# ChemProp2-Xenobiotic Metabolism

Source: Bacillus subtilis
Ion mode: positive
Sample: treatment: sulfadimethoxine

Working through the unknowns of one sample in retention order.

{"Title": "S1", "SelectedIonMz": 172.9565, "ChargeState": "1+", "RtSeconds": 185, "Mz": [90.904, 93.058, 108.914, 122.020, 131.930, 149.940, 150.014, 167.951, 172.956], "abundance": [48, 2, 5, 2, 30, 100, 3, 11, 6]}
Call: Likely inorganic or metal-containing ion. Confidence 0.80.

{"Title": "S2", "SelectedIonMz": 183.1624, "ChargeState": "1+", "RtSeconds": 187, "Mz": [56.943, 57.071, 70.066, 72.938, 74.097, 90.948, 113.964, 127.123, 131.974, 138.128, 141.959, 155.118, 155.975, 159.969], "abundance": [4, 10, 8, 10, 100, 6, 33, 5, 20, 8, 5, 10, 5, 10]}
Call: Fragments with one fitting formula: 138.128 C9H16N+, 70.066 C4H8N+. No confident formula. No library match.

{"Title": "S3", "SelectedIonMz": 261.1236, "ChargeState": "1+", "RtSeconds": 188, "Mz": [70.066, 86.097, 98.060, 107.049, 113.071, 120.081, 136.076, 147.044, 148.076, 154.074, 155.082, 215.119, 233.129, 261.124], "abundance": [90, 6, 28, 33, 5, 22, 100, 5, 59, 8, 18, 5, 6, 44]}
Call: Likely cyclo(tyrosyl-prolyl), O=C1NC(Cc2ccc(O)cc2)C(=O)N2CCCC12 or a close isomer (C14H16N2O3, [M+H]+). Class: Carboxylic acids and derivatives. Confidence 0.85.
Peak assignments: 70.066: C4H8N+ loss of C10H9NO3; 86.097: C5H12N+ loss of C9H5NO3; 98.060: C5H8NO+ loss of C9H9NO2; 107.049: C7H7O+ loss of C7H10N2O2; 113.071: C5H9N2O+ loss of C9H8O2; 120.081: C8H10N+ loss of C6H7NO3; 136.076: C8H10NO+ loss of C6H7NO2; 147.044: C9H7O2+ loss of C5H10N2O; 148.076: C9H10NO+ loss of C5H7NO2; 155.082: C7H11N2O2+ loss of C7H6O; 215.119: C13H15N2O+ loss of CH2O2; 233.129: C13H17N2O2+ loss of CO; 261.124: C14H17N2O3+ precursor
Possible structures for C14H16N2O3 [M+H]+ (probability): 85% cyclo(tyrosyl-prolyl), O=C1NC(Cc2ccc(O)cc2)C(=O)N2CCCC12; 15% none of these

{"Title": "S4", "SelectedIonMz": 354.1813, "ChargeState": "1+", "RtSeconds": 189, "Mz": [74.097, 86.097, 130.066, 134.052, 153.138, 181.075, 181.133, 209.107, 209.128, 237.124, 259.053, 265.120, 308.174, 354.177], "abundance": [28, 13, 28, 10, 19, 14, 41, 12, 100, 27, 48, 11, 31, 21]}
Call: Likely formula C20H23N3O3 ([M+H]+, ion C20H24N3O3+). Confidence 0.73.
Peak assignments: 74.097: C4H12N+; 86.097: C5H12N+; 130.066: C9H8N+; 153.138: C9H17N2+; 181.075: C12H9N2+ loss of C8H15NO3; 181.133: C10H17N2O+ loss of C10H7NO2; 209.107: C14H13N2+ loss of C6H11NO3; 209.128: C11H17N2O2+ loss of C9H7NO; 237.124: C12H17N2O3+ loss of C8H7N

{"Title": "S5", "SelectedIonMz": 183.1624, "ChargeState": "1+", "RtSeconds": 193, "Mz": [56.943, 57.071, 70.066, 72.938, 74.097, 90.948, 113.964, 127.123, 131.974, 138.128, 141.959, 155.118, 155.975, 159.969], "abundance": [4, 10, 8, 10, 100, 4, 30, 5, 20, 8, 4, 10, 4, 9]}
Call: Fragments with one fitting formula: 138.128 C9H16N+, 127.123 C7H15N2+. No confident formula. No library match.

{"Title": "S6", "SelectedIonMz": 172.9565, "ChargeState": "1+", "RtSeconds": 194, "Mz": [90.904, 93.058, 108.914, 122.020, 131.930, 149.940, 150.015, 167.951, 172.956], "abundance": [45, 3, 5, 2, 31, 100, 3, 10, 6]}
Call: Likely inorganic or metal-containing ion. Confidence 0.80.

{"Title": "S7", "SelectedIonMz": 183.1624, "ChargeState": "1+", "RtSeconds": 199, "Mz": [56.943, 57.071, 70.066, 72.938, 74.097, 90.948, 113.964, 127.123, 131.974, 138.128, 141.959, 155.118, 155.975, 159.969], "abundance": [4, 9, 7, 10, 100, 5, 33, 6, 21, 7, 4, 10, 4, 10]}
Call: Fragments with one fitting formula: 138.128 C9H16N+, 127.123 C7H15N2+. No confident formula. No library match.

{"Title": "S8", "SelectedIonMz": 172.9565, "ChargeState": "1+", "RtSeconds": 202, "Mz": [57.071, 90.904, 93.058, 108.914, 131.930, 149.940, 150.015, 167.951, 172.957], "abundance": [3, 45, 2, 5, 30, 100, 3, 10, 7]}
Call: Likely inorganic or metal-containing ion. Confidence 0.80.

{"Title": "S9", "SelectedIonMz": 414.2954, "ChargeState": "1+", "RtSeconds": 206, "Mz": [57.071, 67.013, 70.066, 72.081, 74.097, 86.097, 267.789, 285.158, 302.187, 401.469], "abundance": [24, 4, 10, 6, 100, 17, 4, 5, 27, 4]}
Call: Fragments with one fitting formula: 86.097 C5H12N+, 72.081 C4H10N+, 70.066 C4H8N+. Often a marker: 86.097 (leucine or isoleucine immonium); isomers are possible. No confident formula. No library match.

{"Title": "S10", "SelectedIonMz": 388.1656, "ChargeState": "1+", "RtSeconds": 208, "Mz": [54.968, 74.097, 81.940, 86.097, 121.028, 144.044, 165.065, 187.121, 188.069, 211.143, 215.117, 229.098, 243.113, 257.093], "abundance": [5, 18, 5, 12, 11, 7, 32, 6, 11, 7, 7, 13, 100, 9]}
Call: Likely formula C23H21N3O3 ([M+H]+, ion C23H22N3O3+). A better scan would help confirm this. Confidence 0.75.
Peak assignments: 74.097: C4H12N+; 86.097: C5H12N+; 121.028: C7H5O2+; 144.044: C9H6NO+; 165.065: C8H9N2O2+; 229.098: C13H13N2O2+ loss of C10H9NO; 243.113: C14H15N2O2+ loss of C9H7NO; 257.093: C14H13N2O3+ loss of C9H9N

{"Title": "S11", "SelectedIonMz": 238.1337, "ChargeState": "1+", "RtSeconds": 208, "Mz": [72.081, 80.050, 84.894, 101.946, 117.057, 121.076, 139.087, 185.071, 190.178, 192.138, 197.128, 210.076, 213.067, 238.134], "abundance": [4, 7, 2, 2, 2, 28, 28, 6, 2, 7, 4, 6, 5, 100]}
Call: Ion formula probably C15H16N3+.

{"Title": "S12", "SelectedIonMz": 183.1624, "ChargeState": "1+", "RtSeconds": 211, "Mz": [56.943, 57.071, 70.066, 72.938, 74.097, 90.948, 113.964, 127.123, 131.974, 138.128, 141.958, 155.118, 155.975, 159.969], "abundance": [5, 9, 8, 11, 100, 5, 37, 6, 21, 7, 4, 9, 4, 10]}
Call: Fragments with one fitting formula: 138.128 C9H16N+, 127.123 C7H15N2+. No confident formula. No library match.

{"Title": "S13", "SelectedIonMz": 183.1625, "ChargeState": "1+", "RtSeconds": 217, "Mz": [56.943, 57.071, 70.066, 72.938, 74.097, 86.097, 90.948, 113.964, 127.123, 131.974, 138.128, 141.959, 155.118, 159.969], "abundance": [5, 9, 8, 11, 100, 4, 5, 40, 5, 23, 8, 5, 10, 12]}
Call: Fragments with one fitting formula: 138.128 C9H16N+, 127.123 C7H15N2+. No confident formula. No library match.

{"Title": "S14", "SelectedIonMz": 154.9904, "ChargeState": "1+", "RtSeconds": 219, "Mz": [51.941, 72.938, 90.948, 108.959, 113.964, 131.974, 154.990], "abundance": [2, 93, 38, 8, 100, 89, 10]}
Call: Likely inorganic or metal-containing ion. Confidence 0.80.

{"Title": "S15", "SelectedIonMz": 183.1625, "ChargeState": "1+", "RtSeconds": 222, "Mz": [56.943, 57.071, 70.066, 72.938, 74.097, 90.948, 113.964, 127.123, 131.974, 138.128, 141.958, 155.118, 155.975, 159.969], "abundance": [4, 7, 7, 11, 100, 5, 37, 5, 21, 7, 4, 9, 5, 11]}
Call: Fragments with one fitting formula: 138.128 C9H16N+, 127.123 C7H15N2+. No confident formula. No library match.

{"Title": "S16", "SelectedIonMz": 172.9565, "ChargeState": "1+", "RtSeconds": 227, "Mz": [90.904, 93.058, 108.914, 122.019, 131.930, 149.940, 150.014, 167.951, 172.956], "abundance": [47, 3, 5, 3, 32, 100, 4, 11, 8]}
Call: Likely inorganic or metal-containing ion. Confidence 0.80.

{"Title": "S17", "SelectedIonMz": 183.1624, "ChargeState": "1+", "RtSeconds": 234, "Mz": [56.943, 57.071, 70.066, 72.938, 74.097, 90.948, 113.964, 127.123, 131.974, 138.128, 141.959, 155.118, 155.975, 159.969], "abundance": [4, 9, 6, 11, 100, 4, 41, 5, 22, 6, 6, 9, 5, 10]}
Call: Fragments with one fitting formula: 138.128 C9H16N+, 127.123 C7H15N2+. No confident formula. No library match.

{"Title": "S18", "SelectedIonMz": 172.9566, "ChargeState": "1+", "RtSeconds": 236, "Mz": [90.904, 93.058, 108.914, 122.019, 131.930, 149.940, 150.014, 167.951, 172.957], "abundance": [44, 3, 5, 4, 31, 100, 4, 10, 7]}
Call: Likely inorganic or metal-containing ion. Confidence 0.80.

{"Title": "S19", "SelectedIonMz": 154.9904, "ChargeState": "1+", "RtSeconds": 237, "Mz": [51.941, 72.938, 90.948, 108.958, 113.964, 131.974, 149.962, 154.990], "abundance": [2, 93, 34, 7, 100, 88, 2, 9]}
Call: Likely inorganic or metal-containing ion. Confidence 0.80.

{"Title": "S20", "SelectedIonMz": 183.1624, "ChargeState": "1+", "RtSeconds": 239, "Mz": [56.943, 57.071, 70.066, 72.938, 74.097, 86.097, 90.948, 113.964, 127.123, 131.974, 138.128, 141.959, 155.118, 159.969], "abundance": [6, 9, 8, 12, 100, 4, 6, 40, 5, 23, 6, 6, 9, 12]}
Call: Fragments with one fitting formula: 138.128 C9H16N+, 127.123 C7H15N2+. No confident formula. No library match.

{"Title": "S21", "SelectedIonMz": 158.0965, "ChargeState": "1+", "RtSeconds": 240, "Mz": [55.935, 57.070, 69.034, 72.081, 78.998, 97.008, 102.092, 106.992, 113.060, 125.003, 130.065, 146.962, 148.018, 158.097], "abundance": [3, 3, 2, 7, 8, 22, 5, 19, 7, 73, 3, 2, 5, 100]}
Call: Ion formula probably C11H12N+. May be an in-source fragment. Much of the strong signal is not assigned to this ion.

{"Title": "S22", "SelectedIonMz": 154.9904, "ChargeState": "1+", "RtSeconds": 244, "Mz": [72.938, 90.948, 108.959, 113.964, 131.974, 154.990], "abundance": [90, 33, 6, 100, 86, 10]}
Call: Likely inorganic or metal-containing ion. Confidence 0.80.

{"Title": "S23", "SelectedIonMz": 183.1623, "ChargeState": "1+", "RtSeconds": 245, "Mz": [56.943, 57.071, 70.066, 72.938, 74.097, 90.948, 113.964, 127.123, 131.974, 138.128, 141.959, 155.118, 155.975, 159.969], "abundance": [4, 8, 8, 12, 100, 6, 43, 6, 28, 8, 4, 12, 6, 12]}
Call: Fragments with one fitting formula: 138.128 C9H16N+, 127.123 C7H15N2+. No confident formula. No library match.

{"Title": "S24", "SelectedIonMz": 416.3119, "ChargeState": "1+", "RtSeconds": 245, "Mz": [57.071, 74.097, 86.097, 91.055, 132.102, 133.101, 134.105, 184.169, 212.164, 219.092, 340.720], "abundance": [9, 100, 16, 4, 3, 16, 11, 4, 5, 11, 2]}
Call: Fragments with one fitting formula: 133.101 C10H13+, 86.097 C5H12N+. Often a marker: 86.097 (leucine or isoleucine immonium); isomers are possible. No confident formula. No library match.

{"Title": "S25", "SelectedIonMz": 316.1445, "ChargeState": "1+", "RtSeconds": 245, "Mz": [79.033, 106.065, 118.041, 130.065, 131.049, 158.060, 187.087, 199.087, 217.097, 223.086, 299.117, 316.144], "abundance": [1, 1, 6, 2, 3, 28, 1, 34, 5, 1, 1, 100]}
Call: Likely formula C20H17N3O ([M+H]+, ion C20H18N3O+). Class: Indoles and derivatives. Confidence 0.89.
Peak assignments: 118.041: C8H6O+•; 130.065: C9H8N+ loss of C11H10N2O; 131.049: C9H7O+ loss of C11H11N3; 158.060: C10H8NO+ loss of C10H10N2; 199.087: C12H11N2O+ loss of C8H7N; 316.144: C20H18N3O+ precursor

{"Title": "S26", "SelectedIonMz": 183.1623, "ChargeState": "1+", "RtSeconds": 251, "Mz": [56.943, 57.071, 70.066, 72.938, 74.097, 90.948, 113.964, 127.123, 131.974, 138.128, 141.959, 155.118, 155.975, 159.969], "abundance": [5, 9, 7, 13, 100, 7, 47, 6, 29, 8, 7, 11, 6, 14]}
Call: Fragments with one fitting formula: 138.128 C9H16N+, 127.123 C7H15N2+. No confident formula. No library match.

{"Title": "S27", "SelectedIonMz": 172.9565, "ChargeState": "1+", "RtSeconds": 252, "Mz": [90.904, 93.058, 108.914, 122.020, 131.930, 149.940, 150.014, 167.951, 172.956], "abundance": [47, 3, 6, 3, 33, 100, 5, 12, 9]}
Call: Likely inorganic or metal-containing ion. Confidence 0.80.

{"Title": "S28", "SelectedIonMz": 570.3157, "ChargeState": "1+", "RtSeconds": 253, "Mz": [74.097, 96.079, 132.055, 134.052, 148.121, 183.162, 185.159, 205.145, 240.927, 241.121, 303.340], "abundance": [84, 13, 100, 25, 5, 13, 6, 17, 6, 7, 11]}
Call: Fragments with one fitting formula: 74.097 C4H12N+. Tentative formulas, best first: C27H50NNaO8P+ 0.12. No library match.

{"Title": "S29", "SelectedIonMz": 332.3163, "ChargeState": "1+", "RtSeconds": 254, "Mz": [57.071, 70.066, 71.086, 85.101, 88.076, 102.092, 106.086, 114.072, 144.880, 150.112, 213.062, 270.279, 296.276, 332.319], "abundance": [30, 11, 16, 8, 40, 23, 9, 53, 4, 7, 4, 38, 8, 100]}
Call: Fragments with one fitting formula: 106.086 C4H12NO2+, 102.092 C5H12NO+, 88.076 C4H10NO+, 85.101 C6H13+. No confident formula. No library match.
